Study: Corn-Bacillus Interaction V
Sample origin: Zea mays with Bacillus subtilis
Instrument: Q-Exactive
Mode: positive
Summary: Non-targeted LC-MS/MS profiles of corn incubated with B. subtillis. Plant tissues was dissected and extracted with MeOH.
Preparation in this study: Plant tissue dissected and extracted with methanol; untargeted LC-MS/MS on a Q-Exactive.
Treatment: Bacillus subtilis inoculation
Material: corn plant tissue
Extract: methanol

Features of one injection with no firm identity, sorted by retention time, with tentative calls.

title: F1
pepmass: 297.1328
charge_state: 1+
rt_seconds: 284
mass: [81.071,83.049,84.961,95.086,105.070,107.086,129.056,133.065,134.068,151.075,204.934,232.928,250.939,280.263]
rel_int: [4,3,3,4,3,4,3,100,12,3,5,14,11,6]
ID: C15H21O6+; most likely C15H20O6 as [M+H]+. No structure assigned.
Fragment ions: 133.065 C9H9O+ | 107.086 C8H11+ | 95.086 C7H11+ | 81.071 C6H9+

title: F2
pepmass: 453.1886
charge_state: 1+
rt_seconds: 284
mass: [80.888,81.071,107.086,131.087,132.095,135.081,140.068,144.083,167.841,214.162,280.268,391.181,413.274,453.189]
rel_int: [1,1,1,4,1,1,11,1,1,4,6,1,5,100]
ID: Composition C24H30NaO7+; not identified further. Another ion of the same compound would help confirm this.

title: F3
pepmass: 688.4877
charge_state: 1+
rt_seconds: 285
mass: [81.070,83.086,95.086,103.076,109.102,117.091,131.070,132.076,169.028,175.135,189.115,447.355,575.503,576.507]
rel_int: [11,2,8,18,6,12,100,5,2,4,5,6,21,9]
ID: C33H70NO13+; most likely C33H66O13 as [M+NH4]+. No structure assigned. A better scan would help confirm this.
Fragment ions: 131.070 C6H11O3+ | 117.091 C6H13O2+ | 103.076 C5H11O2+ | 95.086 C7H11+ | 81.070 C6H9+
Candidates for C33H66O13 [M+NH4]+, with the chance of each: CC(O)COC(C)COC(C)COC(C)COC(C)COC(C)COC(C)COC(C)COC(C)COC(C)COC(C)C(=O)O (in silico): 0.09 | CC(O)COC(C)COC(C)COC(C)COC(C)COC(C)COC(C)COC(C)COC(C)COC(C)COCCC(=O)O: 0.04 | other: 0.87

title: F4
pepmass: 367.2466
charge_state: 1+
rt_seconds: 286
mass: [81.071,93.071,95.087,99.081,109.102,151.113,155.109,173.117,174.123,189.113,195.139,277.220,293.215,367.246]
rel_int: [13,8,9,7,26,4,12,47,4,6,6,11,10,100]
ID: Ion formula probably C21H35O5+. A better scan would help confirm this.
Fragment ions: 367.246 precursor | 195.139 C12H19O2+ | 189.113 C9H17O4+ | 173.117 C9H17O3+ | 99.081 C6H11O+ | 95.087 C7H11+ | 93.071 C7H9+ | 81.071 C6H9+

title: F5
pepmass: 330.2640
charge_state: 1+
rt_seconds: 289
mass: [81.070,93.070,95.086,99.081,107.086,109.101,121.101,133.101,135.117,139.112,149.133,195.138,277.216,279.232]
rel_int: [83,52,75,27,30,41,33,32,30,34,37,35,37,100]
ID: C18H36NO4+; most likely C18H32O4 as [M+NH4]+. No structure assigned.
Fragment ions: 277.216 C18H29O2+ loss of 2 H2O + NH3 | 149.133 C11H17+ | 139.112 C9H15O+ | 135.117 C10H15+ | 133.101 C10H13+ | 121.101 C9H13+ | 109.101 C8H13+ | 107.086 C8H11+ | 99.081 C6H11O+ | 95.086 C7H11+ | 93.070 C7H9+ | 81.070 C6H9+

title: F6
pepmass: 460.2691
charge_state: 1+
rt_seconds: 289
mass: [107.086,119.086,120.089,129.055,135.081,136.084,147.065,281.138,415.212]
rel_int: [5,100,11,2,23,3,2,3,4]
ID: Ion formula probably C26H38NO6+. A better scan would help confirm this.
Fragment ions: 415.212 C24H31O6+ loss of C2H7N | 135.081 C9H11O+ | 119.086 C9H11+ | 107.086 C8H11+

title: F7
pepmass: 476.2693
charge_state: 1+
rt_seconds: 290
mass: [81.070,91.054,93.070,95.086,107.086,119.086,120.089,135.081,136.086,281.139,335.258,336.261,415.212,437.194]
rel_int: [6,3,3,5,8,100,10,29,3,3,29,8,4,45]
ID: By mass alone: 119.086 C9H11+, 107.086 C8H11+, 81.070 C6H9+.

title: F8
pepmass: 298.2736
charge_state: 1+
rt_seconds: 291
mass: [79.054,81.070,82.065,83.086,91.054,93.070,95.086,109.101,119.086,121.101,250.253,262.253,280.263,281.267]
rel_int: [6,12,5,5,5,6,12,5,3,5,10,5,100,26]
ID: Tentatively the lipid SPB 18:2;O2 (C18H35NO2, [M+H]+).
Fragment ions: 280.263 C18H34NO+ loss of H2O | 262.253 C18H32N+ loss of 2 H2O | 250.253 C17H32N+ loss of CH4O2 | 121.101 C9H13+ | 109.101 C8H13+ | 95.086 C7H11+ | 93.070 C7H9+ | 91.054 C7H7+ | 83.086 C6H11+ | 82.065 C5H8N+ | 81.070 C6H9+ | 79.054 C6H7+
